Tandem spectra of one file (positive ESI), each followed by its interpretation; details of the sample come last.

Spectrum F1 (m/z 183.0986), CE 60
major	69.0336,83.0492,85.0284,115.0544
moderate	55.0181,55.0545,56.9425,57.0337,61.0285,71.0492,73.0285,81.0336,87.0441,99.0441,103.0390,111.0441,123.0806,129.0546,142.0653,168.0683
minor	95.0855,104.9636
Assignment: By mass alone: 111.0441 C6H7O2+, 103.0390 C4H7O3+, 87.0441 C4H7O2+, 73.0285 C3H5O2+, 71.0492 C4H7O+, 61.0285 C2H5O2+, 57.0337 C3H5O+, 55.0545 C4H7+. No confident formula. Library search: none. The spectrum may be mixed. tR 4.8 min.

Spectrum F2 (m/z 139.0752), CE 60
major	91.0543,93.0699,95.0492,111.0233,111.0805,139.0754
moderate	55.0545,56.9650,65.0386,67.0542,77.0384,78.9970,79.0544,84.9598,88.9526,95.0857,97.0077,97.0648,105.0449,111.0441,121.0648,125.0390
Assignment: Composition C8H11O2+; not identified further. Estimated probability 0.98. tR 4.9 min.
Peak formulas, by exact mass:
55.0545 C4H7+ (loss of C4H4O2)
65.0386 C5H5+ (loss of C3H6O2)
67.0542 C5H7+ (loss of C3H4O2)
77.0384 C6H5+ (loss of C2H6O2)
79.0544 C6H7+ (loss of C2H4O2)
91.0543 C7H7+ (loss of CH4O2)
93.0699 C7H9+ (loss of CH2O2)
95.0492 C6H7O+ (loss of C2H4O)
95.0857 C7H11+ (loss of CO2)
97.0648 C6H9O+ (loss of C2H2O)
111.0441 C6H7O2+ (loss of C2H4)
111.0805 C7H11O+ (loss of CO)
121.0648 C8H9O+ (loss of H2O)
139.0754 precursor

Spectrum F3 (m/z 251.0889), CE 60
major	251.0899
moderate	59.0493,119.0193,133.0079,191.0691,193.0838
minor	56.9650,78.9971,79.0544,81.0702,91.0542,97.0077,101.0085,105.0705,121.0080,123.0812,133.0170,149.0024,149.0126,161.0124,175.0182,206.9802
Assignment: Composition C11H16NaO5+; not identified further. Another ion of the same compound would help confirm this. tR 4.9 min.

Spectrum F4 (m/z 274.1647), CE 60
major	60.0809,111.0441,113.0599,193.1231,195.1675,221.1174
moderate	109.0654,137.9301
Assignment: Best ion formula, uncertain: C13H24NO5+. Estimated probability 0.77. tR 4.9 min.
Peak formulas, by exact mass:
60.0809 C3H10N+
109.0654 C7H9O+
111.0441 C6H7O2+
113.0599 C6H9O2+
193.1231 C12H17O2+ (loss of CH7NO3)
221.1174 C13H17O3+ (loss of 2 H2O + NH3)

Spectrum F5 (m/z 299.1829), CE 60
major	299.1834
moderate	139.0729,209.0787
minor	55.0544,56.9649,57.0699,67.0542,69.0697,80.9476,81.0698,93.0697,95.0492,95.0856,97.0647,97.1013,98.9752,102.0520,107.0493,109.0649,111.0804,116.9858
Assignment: By mass alone: 97.1013 C7H13+, 97.0647 C6H9O+, 95.0856 C7H11+, 95.0492 C6H7O+, 93.0697 C7H9+, 81.0698 C6H9+, 69.0697 C5H9+, 67.0542 C5H7+, 57.0699 C4H9+, 55.0544 C4H7+. Candidate ion formulas, none certain: C14H28NaO5+ (score 0.17, explains 69%). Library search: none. tR 5.1 min.

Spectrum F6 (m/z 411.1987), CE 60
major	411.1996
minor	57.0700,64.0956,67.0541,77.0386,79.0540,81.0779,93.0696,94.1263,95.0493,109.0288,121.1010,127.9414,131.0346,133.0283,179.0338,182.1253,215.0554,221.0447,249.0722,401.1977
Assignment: By mass alone: 121.1010 C9H13+, 109.0288 C6H5O2+, 95.0493 C6H7O+, 93.0696 C7H9+, 79.0540 C6H7+, 77.0386 C6H5+, 67.0541 C5H7+, 57.0700 C4H9+. No confident formula. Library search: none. tR 5.2 min.

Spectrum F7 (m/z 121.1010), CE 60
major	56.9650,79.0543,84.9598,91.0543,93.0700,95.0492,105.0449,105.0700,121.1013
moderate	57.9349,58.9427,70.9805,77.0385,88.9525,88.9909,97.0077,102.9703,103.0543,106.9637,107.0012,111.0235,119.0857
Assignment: Composition C9H13+; not identified further. Some main peaks are unassigned, so the spectrum may be mixed. tR 5.2 min.

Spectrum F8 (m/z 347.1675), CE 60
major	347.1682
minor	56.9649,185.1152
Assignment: Best ion formula, uncertain: C14H28NaO8+. A better scan would help confirm this. Estimated probability 0.82. tR 5.4 min.
Peak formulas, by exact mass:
185.1152 C8H18NaO3+
347.1682 precursor

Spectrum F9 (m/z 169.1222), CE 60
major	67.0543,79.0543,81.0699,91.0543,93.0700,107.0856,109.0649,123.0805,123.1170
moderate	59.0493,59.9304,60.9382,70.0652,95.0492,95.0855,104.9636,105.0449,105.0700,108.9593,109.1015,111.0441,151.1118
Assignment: C10H17O2+; most likely C10H16O2 as [M+H]+. No structure assigned. Estimated probability 0.89. The spectrum may be mixed. tR 5.6 min.
Peak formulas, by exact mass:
59.0493 C3H7O+
67.0543 C5H7+
79.0543 C6H7+ (loss of C4H10O2)
81.0699 C6H9+ (loss of C4H8O2)
91.0543 C7H7+ (loss of C3H10O2)
93.0700 C7H9+ (loss of C3H8O2)
95.0492 C6H7O+ (loss of C4H10O)
95.0855 C7H11+ (loss of C3H6O2)
105.0700 C8H9+ (loss of C2H8O2)
107.0856 C8H11+ (loss of C2H6O2)
109.0649 C7H9O+ (loss of C3H8O)
109.1015 C8H13+ (loss of C2H4O2)
111.0441 C6H7O2+ (loss of C4H10)
123.0805 C8H11O+ (loss of C2H6O)
123.1170 C9H15+ (loss of CH2O2)
151.1118 C10H15O+ (loss of H2O)
Chance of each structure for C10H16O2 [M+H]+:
diosphenol, CC1=C(O)C(=O)C(C(C)C)CC1: 5%
Geranic acid, CC(C)=CCCC(C)=CC(=O)O: 5%
Massoia lactone, CCCCCC1CC=CC(=O)O1: 4%
none of these: 86%

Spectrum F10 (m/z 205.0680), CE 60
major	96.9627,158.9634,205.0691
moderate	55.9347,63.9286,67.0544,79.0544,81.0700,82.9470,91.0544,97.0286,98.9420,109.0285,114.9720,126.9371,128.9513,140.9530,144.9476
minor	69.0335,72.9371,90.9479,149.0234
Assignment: Best ion formula, uncertain: C6H14NaO6+. Some main peaks are unassigned, so the spectrum may be mixed. tR 5.6 min.

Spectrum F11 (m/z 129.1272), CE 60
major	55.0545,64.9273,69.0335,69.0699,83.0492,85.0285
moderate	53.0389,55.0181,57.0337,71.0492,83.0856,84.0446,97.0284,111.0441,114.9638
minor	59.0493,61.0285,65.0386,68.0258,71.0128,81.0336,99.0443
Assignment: C8H17O+; most likely C8H16O as [M+H]+. No structure assigned. The spectrum may be mixed. tR 5.7 min.

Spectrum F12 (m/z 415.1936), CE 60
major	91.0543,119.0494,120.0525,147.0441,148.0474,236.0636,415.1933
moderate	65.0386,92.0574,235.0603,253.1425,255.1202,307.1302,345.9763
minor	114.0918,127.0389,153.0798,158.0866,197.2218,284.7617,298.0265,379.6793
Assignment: By mass alone: 127.0389 C6H7O3+, 114.0918 C6H12NO+, 91.0543 C7H7+, 65.0386 C5H5+. Possible markers: 91.0543 (benzyl or tropylium). No confident formula. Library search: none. tR 5.8 min.

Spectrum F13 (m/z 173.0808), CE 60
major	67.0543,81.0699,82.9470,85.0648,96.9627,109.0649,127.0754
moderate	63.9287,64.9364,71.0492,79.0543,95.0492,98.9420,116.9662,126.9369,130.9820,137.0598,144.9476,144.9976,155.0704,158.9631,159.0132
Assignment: Best ion formula, uncertain: C8H13O4+. Some main peaks are unassigned, so the spectrum may be mixed. The spectrum may be mixed. tR 5.8 min.

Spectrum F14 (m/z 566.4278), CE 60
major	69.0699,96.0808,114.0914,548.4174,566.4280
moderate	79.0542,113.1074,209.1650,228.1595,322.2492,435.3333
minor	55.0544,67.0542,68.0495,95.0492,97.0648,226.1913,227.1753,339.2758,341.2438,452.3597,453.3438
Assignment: [M+H]+ of C30H55N5O5; best candidate, uncertain: O=C1CCCCCNC(=O)CCCCCNC(=O)CCCCCNC(=O)CCCCCNC(=O)CCCCCN1. Estimated probability 0.56. tR 5.9 min.
Peak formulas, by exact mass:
69.0699 C5H9+
79.0542 C6H7+
96.0808 C6H10N+
113.1074 C6H13N2+
114.0914 C6H12NO+
209.1650 C12H21N2O+
228.1595 C12H22NO3+
322.2492 C18H32N3O2+
435.3333 C24H43N4O3+
453.3438 C24H45N4O4+
548.4174 C30H54N5O4+ (loss of H2O)
566.4280 precursor
Chance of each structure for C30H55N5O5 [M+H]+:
O=C1CCCCCNC(=O)CCCCCNC(=O)CCCCCNC(=O)CCCCCNC(=O)CCCCCN1: 56%
none of these: 44%

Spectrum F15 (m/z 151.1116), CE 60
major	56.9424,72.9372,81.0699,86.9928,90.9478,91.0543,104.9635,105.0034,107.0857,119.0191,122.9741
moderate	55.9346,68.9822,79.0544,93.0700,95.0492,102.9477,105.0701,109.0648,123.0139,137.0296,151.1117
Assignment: Composition C10H15O+; not identified further. Some main peaks are unassigned, so the spectrum may be mixed. The spectrum may be mixed. tR 6.0 min.

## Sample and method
Sample origin: Cormus domestica
MS platform: Thermo Q Exactive Orbitrap
Material: fruit
Extract: ethanol:water 4:1
Time: T2 (ripening stage 2)
Method: positive mode, data-dependent top5 MS2
Sample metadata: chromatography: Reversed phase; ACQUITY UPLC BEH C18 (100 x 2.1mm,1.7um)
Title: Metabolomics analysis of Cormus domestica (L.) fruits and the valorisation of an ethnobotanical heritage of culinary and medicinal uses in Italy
